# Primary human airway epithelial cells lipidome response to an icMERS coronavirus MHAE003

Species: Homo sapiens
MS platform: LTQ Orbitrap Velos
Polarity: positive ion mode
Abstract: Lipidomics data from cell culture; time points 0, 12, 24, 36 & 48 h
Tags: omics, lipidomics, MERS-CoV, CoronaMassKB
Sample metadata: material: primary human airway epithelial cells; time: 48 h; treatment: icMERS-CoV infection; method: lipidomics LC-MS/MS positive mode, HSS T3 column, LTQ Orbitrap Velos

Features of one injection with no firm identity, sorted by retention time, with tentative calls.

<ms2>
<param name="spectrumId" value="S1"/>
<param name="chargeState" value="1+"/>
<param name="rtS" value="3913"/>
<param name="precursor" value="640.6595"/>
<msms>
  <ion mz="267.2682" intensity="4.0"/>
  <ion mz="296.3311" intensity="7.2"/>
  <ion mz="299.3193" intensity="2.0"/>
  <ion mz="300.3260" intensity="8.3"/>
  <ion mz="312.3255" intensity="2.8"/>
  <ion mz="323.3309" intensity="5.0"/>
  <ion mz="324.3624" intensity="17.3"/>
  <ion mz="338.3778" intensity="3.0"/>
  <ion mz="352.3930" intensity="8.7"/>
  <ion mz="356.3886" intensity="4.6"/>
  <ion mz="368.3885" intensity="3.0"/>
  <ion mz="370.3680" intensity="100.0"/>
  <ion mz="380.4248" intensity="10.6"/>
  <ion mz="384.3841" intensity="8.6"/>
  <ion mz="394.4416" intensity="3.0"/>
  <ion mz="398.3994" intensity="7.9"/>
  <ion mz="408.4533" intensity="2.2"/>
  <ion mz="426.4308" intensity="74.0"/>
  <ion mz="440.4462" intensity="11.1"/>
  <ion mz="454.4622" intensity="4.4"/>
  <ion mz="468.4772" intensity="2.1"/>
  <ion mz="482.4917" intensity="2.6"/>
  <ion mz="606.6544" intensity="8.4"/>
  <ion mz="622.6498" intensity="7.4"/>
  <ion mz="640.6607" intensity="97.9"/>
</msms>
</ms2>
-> Ion formula probably C41H86NO3+.
Peaks: 267.2682 C18H35O+ | 296.3311 C20H42N+ | 300.3260 C19H42NO+ | 323.3309 C22H43O+ | 324.3624 C22H46N+ | 352.3930 C24H50N+ | 356.3886 C23H50NO+ | 370.3680 C23H48NO2+ | 380.4248 C26H54N+ | 384.3841 C24H50NO2+ | 398.3994 C25H52NO2+ | 426.4308 C27H56NO2+ | 440.4462 C28H58NO2+ | 454.4622 C29H60NO2+ | 622.6498 C41H84NO2+ (loss of H2O) | 640.6607 C41H86NO3+ precursor

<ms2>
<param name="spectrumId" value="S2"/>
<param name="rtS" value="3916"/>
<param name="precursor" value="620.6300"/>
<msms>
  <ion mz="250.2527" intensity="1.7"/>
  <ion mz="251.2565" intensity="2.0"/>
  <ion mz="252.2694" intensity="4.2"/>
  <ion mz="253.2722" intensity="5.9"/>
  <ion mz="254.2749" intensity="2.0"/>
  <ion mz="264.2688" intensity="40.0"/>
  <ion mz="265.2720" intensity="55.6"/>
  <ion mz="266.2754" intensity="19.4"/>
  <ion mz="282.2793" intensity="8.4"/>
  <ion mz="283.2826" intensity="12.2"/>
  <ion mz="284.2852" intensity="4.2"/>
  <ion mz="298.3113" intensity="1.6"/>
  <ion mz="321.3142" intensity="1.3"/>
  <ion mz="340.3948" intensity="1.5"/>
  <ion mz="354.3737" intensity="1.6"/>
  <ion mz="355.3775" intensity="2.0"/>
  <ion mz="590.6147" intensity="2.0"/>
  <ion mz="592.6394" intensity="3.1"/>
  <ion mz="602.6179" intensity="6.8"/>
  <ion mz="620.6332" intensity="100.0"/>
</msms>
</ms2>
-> Reads as inorganic or metal-containing ion. This scan alone may not settle the call.

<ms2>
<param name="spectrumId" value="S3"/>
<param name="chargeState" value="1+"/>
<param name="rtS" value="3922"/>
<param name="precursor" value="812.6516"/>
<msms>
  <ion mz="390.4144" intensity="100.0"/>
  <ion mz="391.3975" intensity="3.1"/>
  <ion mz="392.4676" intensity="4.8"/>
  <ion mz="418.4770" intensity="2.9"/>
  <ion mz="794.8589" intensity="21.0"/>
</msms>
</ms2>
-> The ion is C47H91NO7P+. This scan alone may not settle the call. Some main peaks are unassigned, so the spectrum may be mixed.

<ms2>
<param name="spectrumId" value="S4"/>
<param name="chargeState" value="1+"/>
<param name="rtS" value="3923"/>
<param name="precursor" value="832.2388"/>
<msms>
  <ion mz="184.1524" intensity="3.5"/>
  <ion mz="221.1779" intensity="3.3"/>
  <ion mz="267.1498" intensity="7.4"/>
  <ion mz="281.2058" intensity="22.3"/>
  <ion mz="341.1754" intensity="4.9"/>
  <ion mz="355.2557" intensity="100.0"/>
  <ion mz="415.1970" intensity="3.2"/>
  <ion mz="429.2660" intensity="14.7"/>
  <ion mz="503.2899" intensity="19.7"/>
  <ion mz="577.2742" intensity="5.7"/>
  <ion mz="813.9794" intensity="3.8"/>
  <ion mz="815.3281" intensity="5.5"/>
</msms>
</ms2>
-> Reads as siloxane background ion. This scan alone may not settle the call.

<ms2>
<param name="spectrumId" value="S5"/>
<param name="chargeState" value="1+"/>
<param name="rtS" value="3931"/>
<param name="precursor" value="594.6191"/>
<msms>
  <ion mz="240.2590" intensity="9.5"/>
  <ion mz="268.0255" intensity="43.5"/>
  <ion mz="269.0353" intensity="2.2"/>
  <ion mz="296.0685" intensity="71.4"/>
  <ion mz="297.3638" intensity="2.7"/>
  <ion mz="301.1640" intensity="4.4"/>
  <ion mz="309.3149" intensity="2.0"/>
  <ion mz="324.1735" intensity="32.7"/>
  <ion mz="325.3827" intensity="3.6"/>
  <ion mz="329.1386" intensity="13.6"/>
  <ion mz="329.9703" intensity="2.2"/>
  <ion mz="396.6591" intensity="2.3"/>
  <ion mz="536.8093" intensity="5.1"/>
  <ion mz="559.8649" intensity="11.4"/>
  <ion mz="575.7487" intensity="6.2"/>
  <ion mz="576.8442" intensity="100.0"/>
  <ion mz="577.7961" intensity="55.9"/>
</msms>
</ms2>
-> Reads as inorganic or metal-containing ion. This scan alone may not settle the call.

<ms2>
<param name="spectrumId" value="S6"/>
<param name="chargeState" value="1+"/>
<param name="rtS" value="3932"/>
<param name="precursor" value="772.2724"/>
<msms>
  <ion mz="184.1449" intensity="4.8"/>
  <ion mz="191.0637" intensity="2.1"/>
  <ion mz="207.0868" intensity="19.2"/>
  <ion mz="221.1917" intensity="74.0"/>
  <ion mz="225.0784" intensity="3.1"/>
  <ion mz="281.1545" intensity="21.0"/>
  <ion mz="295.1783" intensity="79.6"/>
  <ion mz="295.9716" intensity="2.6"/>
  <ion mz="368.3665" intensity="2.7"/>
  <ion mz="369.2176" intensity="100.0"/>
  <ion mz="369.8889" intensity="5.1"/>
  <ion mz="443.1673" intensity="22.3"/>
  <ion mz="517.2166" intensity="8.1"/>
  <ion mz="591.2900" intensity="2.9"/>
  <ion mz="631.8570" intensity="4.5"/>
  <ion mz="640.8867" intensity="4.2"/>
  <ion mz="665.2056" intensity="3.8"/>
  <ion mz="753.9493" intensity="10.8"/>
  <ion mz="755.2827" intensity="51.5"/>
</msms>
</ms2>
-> Reads as siloxane background ion. This scan alone may not settle the call.

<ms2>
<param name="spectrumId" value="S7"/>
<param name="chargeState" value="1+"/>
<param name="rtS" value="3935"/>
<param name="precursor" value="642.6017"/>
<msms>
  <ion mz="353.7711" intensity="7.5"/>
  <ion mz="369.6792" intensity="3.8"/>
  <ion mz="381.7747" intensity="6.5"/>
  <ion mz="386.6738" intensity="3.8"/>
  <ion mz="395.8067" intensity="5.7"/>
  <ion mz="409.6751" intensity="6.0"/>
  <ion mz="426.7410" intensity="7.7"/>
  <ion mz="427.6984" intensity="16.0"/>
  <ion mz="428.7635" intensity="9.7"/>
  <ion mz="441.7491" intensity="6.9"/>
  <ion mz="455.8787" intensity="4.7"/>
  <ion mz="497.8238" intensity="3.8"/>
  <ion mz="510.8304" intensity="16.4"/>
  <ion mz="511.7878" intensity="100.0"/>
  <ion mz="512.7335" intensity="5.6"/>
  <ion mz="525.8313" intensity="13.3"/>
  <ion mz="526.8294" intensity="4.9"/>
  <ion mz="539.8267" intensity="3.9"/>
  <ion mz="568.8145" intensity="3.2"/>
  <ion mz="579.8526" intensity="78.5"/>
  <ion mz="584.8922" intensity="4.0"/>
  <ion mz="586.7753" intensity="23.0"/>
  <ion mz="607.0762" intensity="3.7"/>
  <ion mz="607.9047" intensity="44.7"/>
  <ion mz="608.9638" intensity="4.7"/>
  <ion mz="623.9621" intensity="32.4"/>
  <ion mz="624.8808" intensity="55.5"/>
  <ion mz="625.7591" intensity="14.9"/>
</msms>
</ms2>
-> Ion formula probably C39H80NO5+. This scan alone may not settle the call. Some main peaks are unassigned, so the spectrum may be mixed.

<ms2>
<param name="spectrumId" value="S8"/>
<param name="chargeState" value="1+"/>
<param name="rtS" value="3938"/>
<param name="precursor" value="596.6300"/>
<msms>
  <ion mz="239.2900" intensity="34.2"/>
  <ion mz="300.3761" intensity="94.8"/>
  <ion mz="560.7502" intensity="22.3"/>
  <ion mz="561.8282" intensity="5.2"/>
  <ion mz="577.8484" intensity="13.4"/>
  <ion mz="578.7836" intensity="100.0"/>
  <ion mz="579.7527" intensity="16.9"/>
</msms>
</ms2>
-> Reads as inorganic or metal-containing ion. This scan alone may not settle the call.

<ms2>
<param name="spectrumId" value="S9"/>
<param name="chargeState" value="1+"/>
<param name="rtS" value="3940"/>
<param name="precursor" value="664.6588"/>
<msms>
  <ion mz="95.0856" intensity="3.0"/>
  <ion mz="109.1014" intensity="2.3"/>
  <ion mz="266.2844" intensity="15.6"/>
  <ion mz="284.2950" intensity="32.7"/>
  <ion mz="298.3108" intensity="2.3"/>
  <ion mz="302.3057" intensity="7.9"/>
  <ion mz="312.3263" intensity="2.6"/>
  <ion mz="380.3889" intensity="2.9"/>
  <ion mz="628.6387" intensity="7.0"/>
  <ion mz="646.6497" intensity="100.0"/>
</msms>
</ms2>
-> A weak lead: Cer 43:1;O2, C43H85NO3, [M+H]+.
Peaks: 266.2844 C18H36N+ | 284.2950 C18H38NO+ | 302.3057 C18H40NO2+ | 628.6387 C43H82NO+ (loss of 2 H2O) | 646.6497 C43H84NO2+ (loss of H2O)

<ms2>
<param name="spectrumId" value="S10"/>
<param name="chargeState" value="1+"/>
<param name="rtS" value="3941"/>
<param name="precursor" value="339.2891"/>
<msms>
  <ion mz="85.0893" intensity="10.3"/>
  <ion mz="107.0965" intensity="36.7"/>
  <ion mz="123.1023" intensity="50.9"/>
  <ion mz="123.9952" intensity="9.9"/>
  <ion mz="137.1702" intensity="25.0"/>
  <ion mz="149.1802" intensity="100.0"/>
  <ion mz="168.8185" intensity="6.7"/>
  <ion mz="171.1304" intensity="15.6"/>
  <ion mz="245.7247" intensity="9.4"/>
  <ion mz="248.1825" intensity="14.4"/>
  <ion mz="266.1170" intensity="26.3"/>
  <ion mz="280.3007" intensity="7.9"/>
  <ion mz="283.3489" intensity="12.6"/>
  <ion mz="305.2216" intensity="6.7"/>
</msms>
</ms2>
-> The ion is C21H39O3+. This scan alone may not settle the call. Some main peaks are unassigned, so the spectrum may be mixed.

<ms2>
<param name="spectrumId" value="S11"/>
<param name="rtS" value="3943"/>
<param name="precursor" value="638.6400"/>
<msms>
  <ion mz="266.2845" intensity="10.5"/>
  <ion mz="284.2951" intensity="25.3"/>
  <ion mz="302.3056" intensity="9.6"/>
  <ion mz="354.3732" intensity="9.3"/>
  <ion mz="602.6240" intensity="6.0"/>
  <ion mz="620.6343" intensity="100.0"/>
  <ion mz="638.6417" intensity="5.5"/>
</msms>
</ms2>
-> Likely the lipid Cer 41:0;O2 (C41H83NO3, [M+H]+).
Peaks: 266.2845 C18H36N+ | 284.2951 C18H38NO+ | 302.3056 C18H40NO2+ | 354.3732 C23H48NO+ | 602.6240 C41H80NO+ (loss of 2 H2O) | 620.6343 C41H82NO2+ (loss of H2O) | 638.6417 C41H84NO3+ precursor

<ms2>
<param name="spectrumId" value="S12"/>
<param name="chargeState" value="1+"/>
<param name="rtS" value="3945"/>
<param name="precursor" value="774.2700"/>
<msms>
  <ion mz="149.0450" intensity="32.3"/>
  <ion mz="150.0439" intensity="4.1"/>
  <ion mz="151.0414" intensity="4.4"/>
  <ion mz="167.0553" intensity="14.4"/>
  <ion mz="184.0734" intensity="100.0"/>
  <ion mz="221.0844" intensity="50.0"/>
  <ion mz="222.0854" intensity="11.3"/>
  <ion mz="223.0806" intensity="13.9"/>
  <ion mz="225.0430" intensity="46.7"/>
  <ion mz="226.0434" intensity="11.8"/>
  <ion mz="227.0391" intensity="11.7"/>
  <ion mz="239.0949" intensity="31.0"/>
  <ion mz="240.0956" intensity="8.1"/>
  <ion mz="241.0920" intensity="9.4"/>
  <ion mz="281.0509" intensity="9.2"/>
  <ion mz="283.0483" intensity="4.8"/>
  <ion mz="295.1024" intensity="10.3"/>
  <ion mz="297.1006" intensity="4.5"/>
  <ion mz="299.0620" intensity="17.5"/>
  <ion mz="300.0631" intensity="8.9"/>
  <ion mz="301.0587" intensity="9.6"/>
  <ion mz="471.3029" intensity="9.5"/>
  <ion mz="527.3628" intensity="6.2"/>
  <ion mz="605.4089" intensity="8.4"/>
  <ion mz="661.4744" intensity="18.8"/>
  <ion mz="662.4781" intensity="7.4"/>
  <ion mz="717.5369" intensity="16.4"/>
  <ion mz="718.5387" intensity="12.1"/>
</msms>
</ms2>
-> Reads as siloxane background ion.

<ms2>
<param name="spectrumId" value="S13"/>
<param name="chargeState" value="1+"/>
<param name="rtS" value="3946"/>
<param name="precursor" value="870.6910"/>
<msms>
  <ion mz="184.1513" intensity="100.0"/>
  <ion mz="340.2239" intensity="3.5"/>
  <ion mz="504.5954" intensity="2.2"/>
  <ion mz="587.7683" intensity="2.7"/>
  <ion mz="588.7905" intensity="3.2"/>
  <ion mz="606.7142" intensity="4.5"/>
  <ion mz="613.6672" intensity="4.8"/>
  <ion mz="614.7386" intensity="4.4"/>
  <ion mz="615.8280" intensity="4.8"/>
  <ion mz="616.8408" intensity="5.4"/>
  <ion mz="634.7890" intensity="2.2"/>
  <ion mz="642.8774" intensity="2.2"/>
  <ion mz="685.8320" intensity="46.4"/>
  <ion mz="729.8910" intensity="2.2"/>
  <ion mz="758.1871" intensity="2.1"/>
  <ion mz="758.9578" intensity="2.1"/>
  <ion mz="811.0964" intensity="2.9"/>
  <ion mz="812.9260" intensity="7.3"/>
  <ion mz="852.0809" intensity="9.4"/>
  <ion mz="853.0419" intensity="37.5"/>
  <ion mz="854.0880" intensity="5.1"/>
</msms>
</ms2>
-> Ion formula probably C50H97NO8P+. Some main peaks are unassigned, so the spectrum may be mixed.

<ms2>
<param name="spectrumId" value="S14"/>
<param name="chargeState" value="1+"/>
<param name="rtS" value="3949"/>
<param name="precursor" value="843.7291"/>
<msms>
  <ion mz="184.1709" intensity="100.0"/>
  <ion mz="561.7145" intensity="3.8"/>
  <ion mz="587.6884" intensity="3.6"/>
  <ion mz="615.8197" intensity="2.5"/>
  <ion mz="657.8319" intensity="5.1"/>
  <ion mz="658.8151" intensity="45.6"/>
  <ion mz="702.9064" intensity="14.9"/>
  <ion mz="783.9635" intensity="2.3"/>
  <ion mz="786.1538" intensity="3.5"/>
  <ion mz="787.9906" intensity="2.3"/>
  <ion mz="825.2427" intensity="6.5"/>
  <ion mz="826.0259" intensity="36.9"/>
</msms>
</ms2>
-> Ion formula probably C49H100N2O6P+. This scan alone may not settle the call.
Peaks: 184.1709 C11H22NO+

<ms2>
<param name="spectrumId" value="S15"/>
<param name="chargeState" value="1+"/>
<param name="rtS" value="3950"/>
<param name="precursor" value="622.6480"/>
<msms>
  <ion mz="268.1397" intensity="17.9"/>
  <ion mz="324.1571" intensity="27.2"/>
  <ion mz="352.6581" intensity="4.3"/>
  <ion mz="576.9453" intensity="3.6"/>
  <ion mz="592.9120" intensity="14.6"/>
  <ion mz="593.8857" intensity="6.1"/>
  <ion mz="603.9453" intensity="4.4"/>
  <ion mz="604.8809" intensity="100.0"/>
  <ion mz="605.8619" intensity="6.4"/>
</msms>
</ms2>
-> Ion formula probably C41H84NO2+. This scan alone may not settle the call.
